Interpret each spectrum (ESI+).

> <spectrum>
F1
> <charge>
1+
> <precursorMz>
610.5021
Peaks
• 79.055(114) = C6H7+
• 81.070(476) = C6H9+
• 83.085(170) = C6H11+
• 85.101(118) = C6H13+
• 93.070(290) = C7H9+
• 95.085(521) = C7H11+
• 107.085(112) = C8H11+
• 109.101(297) = C8H13+
• 121.101(155) = C9H13+
• 133.101(108) = C10H13+
• 135.117(163) = C10H15+
• 147.117(290) = C11H15+
• 225.220(114)
• 259.205(259) = C18H27O+
• 277.216(119) = C18H29O2+
• 299.257(999) = C18H35O3+
• 337.273(108) = C21H37O3+
• 351.251(130) = C21H35O4+
ID: Best ion formula, uncertain: C36H68NO6+. tR 6.5 min.

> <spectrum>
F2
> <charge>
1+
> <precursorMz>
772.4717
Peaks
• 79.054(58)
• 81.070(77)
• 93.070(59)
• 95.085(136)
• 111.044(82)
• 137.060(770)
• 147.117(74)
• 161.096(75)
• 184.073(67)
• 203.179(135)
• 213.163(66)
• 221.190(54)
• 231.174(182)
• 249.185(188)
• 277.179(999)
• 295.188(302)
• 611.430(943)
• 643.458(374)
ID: By mass alone: 147.117 C11H15+, 111.044 C6H7O2+, 95.085 C7H11+, 93.070 C7H9+, 81.070 C6H9+, 79.054 C6H7+. Formula: undetermined. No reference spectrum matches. tR 6.6 min.

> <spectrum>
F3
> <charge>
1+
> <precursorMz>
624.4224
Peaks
• 81.070(270) = C6H9+
• 83.085(84) = C6H11+
• 85.065(77) = C5H9O+
• 85.101(68) = C6H13+
• 95.085(296) = C7H11+
• 109.101(81) = C8H13+
• 147.117(84) = C11H15+
• 165.128(81) = C11H17O+
• 169.026(72) = C4H10O5P+
• 495.404(999) = C30H55O5+
ID: Best ion formula, uncertain: C31H63NO9P+. Confidence 0.54. tR 7.7 min.

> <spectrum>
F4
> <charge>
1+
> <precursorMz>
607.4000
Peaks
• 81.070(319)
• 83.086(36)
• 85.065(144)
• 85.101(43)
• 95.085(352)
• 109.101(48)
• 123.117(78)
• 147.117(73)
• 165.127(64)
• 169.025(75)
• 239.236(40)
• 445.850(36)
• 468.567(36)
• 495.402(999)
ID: By mass alone: 147.117 C11H15+, 123.117 C9H15+, 95.085 C7H11+, 85.065 C5H9O+, 81.070 C6H9+. Formula: undetermined. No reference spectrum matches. tR 7.7 min.

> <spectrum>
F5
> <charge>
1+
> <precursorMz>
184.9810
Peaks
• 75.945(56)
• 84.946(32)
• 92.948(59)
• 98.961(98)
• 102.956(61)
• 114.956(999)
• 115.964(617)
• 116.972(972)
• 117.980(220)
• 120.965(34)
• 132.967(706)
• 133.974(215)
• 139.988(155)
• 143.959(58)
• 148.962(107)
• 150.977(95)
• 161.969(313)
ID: Likely inorganic or metal-containing ion. Confidence 0.80. tR 7.7 min.

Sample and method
Organism or sample type: Cucumis melo
MS platform: Q Exactive
This injection: genotype: FZB42 fen mutant; treatment: Bacillus velezensis FZB42; time: 5 days; material: root, start section
Data set: bacterized roots
